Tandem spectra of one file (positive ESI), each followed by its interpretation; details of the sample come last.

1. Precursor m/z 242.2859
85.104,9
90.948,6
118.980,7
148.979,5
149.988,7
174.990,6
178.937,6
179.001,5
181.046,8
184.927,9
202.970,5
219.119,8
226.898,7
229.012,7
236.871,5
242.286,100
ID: Best ion formula, uncertain: C16H36N+. A better scan would help confirm this. Observed at 5.1 min.

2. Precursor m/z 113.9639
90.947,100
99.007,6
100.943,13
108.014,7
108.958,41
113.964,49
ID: Reads as inorganic or metal-containing ion. Estimated probability 0.80. Observed at 5.0 min.

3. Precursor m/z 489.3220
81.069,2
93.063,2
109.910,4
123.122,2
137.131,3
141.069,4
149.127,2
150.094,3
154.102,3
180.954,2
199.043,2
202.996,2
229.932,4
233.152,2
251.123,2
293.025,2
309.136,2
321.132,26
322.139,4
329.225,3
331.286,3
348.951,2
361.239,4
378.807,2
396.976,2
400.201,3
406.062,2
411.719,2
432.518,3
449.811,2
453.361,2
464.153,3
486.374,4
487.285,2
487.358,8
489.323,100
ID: Not annotated. Observed at 4.8 min.

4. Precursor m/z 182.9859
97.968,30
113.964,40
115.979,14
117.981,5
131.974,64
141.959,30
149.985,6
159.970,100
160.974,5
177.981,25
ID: Reads as inorganic or metal-containing ion. Estimated probability 0.80. Observed at 4.9 min.

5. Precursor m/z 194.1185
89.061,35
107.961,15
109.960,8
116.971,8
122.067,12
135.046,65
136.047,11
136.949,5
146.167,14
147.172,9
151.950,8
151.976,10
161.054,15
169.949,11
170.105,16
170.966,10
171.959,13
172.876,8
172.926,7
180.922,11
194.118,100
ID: Best ion formula, uncertain: C11H16NO2+. A better scan would help confirm this. Some main peaks are unassigned, so the spectrum may be mixed. Observed at 5.0 min.

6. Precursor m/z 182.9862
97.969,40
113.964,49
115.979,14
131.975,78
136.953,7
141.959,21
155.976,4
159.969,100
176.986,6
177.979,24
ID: Reads as inorganic or metal-containing ion. Estimated probability 0.80. Observed at 4.9 min.

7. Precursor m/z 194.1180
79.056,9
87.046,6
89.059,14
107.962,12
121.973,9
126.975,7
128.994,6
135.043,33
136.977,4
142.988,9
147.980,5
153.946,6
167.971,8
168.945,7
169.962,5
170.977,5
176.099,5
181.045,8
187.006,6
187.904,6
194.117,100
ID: Best ion formula, uncertain: C11H16NO2+. Observed at 4.8 min.

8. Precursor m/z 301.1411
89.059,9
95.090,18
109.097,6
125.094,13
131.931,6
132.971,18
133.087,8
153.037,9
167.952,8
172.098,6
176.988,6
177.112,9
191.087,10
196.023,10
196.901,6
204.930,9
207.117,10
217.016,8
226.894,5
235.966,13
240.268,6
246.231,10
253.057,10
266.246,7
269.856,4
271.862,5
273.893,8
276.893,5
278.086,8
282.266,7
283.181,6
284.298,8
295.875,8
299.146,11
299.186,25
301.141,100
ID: Best ion formula, uncertain: C16H22NaO4+. A better scan would help confirm this. Observed at 4.8 min.

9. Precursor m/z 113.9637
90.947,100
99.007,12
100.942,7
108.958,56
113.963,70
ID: Reads as inorganic or metal-containing ion. Estimated probability 0.80. Observed at 5.0 min.

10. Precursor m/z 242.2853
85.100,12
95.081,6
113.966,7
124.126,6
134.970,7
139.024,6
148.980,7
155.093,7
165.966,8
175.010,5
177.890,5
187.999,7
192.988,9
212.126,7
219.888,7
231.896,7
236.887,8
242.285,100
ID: Best ion formula, uncertain: C16H36N+. A better scan would help confirm this. Observed at 5.0 min.

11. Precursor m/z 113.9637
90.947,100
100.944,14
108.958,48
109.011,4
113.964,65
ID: Reads as inorganic or metal-containing ion. Estimated probability 0.80. Observed at 5.0 min.

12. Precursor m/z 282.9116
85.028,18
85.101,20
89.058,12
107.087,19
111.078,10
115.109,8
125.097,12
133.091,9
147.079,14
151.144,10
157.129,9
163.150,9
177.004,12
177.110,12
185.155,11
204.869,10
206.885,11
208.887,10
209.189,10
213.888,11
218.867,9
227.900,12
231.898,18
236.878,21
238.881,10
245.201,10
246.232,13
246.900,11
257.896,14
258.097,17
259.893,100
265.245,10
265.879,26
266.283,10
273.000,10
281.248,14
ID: Unknown. Observed at 5.2 min.

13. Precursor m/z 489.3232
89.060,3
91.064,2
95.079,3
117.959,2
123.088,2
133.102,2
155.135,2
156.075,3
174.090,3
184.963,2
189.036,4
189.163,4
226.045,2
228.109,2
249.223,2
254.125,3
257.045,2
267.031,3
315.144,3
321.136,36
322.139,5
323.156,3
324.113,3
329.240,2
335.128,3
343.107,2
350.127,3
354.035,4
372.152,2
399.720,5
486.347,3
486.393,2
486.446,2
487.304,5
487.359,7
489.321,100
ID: No confident match or formula. Observed at 4.8 min.

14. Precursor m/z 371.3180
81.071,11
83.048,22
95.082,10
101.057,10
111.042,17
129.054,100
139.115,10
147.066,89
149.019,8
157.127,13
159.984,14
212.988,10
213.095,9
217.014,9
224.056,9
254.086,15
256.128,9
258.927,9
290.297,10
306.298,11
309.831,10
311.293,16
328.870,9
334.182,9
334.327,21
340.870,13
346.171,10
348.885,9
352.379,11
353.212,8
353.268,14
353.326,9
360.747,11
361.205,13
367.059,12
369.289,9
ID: Best ion formula, uncertain: C22H43O4+. Observed at 5.0 min.

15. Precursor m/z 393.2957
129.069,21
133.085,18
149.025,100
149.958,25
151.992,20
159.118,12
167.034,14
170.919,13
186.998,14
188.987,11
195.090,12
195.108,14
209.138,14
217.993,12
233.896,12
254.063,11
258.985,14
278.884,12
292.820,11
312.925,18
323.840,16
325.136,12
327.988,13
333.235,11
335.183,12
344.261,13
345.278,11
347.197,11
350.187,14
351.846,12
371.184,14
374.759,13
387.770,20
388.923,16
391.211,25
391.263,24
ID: No confident match or formula. Observed at 5.1 min.

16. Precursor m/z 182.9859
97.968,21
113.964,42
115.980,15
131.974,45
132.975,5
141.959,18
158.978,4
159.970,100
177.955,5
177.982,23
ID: Reads as inorganic or metal-containing ion. Estimated probability 0.80. Observed at 4.9 min.

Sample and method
Acquired on: maXis
Study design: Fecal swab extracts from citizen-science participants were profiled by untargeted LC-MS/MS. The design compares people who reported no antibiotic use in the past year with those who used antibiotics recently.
This injection: run type: blank; method: RP C18 LC-MS/MS positive, maXis qTOF
Title: AMG 500 antibiotics 09222016
Repository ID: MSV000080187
